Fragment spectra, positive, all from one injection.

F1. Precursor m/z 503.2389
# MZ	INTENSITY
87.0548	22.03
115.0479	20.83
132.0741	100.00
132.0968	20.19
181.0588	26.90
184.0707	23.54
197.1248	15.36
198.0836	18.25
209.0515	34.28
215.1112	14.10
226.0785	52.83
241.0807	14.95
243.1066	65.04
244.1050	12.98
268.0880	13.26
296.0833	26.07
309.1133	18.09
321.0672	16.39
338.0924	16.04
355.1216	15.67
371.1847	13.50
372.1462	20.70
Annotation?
By mass alone: 87.0548 C3H7N2O+. RT = 71 s

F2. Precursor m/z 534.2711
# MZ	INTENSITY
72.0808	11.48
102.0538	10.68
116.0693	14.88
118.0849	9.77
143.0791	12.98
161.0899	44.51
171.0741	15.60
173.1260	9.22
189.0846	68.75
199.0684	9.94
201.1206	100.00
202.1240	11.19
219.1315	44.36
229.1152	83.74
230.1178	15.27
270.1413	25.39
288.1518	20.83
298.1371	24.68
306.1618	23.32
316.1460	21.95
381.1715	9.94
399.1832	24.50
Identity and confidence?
By mass alone: 118.0849 C5H12NO2+, 116.0693 C5H10NO2+, 102.0538 C4H8NO2+, 72.0808 C4H10N+. RT = 57 s

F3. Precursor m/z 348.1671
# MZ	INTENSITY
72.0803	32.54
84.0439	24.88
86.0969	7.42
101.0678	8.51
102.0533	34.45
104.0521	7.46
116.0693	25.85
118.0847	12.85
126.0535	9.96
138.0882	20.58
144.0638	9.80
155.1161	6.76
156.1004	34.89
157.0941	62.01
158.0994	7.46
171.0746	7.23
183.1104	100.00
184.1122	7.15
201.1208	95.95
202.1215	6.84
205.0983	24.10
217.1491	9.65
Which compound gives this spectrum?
By mass alone: 118.0847 C5H12NO2+, 116.0693 C5H10NO2+, 86.0969 C5H12N+, 84.0439 C4H6NO+, 72.0803 C4H10N+. Possible markers: 84.0439 (glutamate or glutamine fragment). RT = 59 s

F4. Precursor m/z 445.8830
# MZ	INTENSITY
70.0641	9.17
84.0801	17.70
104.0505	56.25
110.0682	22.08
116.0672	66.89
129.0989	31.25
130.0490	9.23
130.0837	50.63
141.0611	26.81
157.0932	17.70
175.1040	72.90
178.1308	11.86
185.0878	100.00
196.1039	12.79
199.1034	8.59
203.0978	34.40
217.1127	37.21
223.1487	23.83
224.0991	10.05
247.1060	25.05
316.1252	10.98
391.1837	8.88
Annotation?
By mass alone: 130.0490 C5H8NO3+, 84.0801 C5H10N+, 70.0641 C4H8N+. Possible markers: 84.0801 (lysine or pipecolate immonium). RT = 129 s

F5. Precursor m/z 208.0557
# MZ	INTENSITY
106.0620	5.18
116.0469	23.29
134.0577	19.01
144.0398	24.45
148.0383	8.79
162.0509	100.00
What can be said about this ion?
Precursor loses CH2O2 to 162.0509, CH2O2 + H2O to 144.0398. RT = 107 s

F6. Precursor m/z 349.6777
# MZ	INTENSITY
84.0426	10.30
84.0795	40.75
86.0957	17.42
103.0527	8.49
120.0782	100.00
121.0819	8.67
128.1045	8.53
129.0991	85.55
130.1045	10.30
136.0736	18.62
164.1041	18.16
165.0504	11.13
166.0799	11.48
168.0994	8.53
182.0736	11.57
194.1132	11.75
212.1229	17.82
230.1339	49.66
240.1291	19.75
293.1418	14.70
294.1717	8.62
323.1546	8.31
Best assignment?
By mass alone: 86.0957 C5H12N+, 84.0795 C5H10N+. Possible markers: 86.0957 (leucine or isoleucine immonium), 84.0795 (lysine or pipecolate immonium). RT = 149 s

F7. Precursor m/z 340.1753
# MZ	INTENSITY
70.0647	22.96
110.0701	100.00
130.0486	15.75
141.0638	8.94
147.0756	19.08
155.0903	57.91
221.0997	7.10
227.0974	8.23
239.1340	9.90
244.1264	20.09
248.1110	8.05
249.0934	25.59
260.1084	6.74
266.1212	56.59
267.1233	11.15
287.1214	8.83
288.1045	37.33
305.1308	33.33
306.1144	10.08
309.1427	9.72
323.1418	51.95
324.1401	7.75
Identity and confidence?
Reads as metal adduct ion. RT = 65 s

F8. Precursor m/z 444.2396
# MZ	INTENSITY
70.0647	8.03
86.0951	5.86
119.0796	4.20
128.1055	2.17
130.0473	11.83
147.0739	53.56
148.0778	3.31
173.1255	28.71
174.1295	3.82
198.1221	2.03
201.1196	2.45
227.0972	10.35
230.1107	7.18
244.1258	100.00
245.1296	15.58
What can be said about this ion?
By mass alone: 86.0951 C5H12N+, 70.0647 C4H8N+. RT = 63 s

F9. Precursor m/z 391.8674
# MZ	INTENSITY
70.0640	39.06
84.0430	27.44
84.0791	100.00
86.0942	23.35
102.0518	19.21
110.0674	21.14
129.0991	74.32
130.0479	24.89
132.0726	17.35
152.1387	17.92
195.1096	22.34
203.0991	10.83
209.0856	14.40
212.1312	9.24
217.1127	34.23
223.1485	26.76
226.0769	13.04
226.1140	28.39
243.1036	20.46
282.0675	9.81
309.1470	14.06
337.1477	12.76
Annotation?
By mass alone: 70.0640 C4H8N+. Possible markers: 70.0640 (proline immonium). RT = 127 s

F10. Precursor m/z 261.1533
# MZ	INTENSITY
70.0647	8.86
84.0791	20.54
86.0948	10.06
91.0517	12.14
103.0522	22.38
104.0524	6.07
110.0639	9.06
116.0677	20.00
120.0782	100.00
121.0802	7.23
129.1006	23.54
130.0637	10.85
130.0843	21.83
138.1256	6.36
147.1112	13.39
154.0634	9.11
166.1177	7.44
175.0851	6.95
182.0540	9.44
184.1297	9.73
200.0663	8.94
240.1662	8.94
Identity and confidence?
By mass alone: 147.1112 C6H15N2O2+. RT = 151 s

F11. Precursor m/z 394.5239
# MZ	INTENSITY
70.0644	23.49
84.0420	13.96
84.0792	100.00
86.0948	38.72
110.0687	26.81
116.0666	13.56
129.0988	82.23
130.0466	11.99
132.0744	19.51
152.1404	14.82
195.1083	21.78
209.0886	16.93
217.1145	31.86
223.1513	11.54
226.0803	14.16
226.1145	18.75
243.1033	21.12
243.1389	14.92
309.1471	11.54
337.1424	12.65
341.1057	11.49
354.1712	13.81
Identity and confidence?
By mass alone: 70.0644 C4H8N+. Possible markers: 70.0644 (proline immonium). RT = 128 s

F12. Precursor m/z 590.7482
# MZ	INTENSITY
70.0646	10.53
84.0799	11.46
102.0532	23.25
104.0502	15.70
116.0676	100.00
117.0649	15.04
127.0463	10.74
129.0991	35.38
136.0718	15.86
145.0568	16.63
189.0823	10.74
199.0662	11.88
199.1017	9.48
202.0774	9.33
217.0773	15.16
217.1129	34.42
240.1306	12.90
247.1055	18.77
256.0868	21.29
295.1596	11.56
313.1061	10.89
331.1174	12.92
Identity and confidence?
By mass alone: 117.0649 C4H9N2O2+, 84.0799 C5H10N+, 70.0646 C4H8N+. RT = 131 s

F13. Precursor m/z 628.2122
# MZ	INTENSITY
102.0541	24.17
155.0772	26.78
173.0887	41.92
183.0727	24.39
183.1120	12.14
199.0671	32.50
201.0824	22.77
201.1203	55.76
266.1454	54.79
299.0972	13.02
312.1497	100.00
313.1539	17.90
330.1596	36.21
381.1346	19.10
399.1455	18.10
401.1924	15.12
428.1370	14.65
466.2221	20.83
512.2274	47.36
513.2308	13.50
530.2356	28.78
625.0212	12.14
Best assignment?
Precursor loses H3PO4 to 530.2356. By mass alone: 102.0541 C4H8NO2+. RT = 87 s

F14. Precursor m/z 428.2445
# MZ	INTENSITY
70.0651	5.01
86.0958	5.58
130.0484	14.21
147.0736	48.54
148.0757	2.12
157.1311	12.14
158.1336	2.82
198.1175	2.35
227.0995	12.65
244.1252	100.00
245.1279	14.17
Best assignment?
By mass alone: 130.0484 C5H8NO3+, 86.0958 C5H12N+, 70.0651 C4H8N+. RT = 70 s

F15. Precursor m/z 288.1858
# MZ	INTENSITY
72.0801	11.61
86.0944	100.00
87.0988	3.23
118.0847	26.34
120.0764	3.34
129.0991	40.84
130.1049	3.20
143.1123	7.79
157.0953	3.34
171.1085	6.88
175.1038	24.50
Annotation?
By mass alone: 72.0801 C4H10N+. RT = 148 s

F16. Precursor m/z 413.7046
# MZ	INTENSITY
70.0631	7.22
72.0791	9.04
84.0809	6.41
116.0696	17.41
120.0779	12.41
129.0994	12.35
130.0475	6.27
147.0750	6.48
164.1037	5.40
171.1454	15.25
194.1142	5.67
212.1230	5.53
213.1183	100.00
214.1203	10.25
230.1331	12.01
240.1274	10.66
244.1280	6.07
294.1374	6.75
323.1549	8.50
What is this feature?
By mass alone: 147.0750 C5H11N2O3+, 116.0696 C5H10NO2+, 84.0809 C5H10N+. RT = 130 s

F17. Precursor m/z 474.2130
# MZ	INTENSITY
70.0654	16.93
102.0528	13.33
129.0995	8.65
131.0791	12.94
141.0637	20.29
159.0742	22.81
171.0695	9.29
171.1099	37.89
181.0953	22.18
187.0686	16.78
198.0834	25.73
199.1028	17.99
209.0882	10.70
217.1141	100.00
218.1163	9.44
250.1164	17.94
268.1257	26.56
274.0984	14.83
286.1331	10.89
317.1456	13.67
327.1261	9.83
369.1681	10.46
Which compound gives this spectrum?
By mass alone: 70.0654 C4H8N+. Possible markers: 70.0654 (proline immonium). RT = 70 s

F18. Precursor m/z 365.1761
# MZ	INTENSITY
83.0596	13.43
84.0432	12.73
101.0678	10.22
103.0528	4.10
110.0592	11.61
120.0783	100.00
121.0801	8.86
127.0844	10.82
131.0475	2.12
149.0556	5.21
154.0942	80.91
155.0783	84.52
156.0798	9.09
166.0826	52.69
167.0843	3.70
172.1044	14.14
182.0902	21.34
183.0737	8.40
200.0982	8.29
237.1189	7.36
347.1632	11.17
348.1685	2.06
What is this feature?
By mass alone: 84.0432 C4H6NO+, 83.0596 C4H7N2+. RT = 91 s

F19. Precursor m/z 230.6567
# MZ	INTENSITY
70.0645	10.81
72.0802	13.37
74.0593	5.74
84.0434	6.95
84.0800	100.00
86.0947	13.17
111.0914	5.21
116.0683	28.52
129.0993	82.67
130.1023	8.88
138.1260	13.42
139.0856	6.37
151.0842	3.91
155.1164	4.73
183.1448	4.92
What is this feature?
Unassigned. RT = 70 s

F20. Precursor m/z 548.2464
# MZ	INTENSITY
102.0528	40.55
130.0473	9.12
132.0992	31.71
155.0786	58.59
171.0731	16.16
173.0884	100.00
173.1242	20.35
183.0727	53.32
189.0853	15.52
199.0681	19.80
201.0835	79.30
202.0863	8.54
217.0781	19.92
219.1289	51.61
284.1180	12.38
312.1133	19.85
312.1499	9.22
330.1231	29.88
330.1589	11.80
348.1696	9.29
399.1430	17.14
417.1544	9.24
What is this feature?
Unassigned. RT = 95 s

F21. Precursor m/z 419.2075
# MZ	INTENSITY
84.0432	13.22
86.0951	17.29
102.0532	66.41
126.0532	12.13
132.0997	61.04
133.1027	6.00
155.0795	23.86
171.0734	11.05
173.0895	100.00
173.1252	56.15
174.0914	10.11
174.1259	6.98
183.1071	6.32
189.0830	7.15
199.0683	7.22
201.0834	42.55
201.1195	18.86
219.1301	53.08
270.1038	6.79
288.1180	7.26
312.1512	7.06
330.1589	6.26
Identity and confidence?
By mass alone: 86.0951 C5H12N+, 84.0432 C4H6NO+. Possible markers: 86.0951 (leucine or isoleucine immonium). RT = 71 s

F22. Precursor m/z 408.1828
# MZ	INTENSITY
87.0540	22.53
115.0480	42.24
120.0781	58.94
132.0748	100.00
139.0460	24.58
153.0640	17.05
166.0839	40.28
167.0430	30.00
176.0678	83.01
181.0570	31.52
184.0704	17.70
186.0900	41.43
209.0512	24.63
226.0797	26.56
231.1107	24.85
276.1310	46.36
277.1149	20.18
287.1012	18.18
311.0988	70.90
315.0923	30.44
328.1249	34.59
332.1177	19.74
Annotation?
By mass alone: 87.0540 C3H7N2O+. RT = 64 s

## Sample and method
Species: Mus musculus
Instrument: impact
Sample: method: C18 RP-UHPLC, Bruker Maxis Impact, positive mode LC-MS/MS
